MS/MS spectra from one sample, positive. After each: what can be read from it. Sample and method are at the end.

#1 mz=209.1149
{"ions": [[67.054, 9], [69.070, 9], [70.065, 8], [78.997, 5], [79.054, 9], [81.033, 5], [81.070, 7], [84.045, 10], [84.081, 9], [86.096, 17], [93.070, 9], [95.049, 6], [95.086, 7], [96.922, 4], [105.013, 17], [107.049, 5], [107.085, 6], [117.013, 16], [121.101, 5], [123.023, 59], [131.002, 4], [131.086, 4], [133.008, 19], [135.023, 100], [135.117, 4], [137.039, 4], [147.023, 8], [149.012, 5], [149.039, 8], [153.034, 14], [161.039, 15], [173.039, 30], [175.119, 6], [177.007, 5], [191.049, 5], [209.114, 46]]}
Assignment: Fragments with one fitting formula: 95.086 C7H11+, 86.096 C5H12N+, 84.081 C5H10N+, 81.070 C6H9+, 70.065 C4H8N+, 69.070 C5H9+, 67.054 C5H7+. Commonly read as 86.096 (leucine or isoleucine immonium), though other structures fit. No confident formula. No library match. Eluted at 0.4 min.

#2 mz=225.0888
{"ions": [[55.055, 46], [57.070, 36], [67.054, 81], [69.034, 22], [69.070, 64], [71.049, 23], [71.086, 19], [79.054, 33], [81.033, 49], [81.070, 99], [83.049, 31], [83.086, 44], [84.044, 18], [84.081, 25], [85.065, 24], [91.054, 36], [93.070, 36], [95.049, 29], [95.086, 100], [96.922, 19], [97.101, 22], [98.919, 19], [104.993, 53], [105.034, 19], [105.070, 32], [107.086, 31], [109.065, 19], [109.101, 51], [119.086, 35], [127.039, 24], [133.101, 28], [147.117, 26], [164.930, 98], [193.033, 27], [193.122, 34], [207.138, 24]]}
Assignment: Fragments with one fitting formula: 133.101 C10H13+, 127.039 C6H7O3+, 119.086 C9H11+, 109.065 C7H9O+, 107.086 C8H11+, 105.070 C8H9+, 97.101 C7H13+, 95.086 C7H11+, 95.049 C6H7O+, 93.070 C7H9+, 91.054 C7H7+, 85.065 C5H9O+, 84.081 C5H10N+, 84.044 C4H6NO+, 83.086 C6H11+, 83.049 C5H7O+, 81.070 C6H9+, 81.033 C5H5O+, 79.054 C6H7+, 71.086 C5H11+, 71.049 C4H7O+, 69.070 C5H9+, 69.034 C4H5O+, 67.054 C5H7+, 57.070 C4H9+, 55.055 C4H7+. Commonly read as 91.054 (benzyl or tropylium), 84.081 (lysine or pipecolate immonium), 84.044 (glutamate or glutamine fragment), though other structures fit. No confident formula. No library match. Eluted at 0.4 min.

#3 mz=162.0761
{"ions": [[56.050, 3], [57.034, 4, "C3H5O+"], [58.066, 2], [60.081, 75, "C3H10N+"], [84.044, 18, "C4H6NO+ (loss of C2H6O3)"], [85.028, 40, "C4H5O2+ (loss of C2H7NO2)"], [102.091, 29], [103.039, 100, "C4H7O3+ (loss of C2H5NO)"], [116.071, 9, "C5H10NO2+ (loss of CH2O2)"], [130.050, 4, "C5H8NO3+ (loss of CH4O)"], [134.036, 4]]}
Assignment: [M+H]+ of C6H11NO4; best candidate, uncertain: Glutamic acid gamma methyl ester, COC(=O)CCC(N)C(=O)O. Estimated probability 0.67. Eluted at 0.4 min.
Chance of each structure for C6H11NO4 [M+H]+: Glutamic acid gamma methyl ester, COC(=O)CCC(N)C(=O)O: 0.67 | methyl glutamate, COC(=O)C(N)CCC(=O)O: 0.03 | something else: 0.30

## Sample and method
Source: Mus musculus
Acquired on: Q Exactive
Study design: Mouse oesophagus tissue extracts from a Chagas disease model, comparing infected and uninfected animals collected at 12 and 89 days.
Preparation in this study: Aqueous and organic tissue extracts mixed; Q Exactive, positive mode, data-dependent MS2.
Extract: aqueous and organic extracts mixed
Material: oesophagus tissue
Method: Q Exactive, positive mode, ddMS2
Title: Mice GIMap Oesophagus Positive
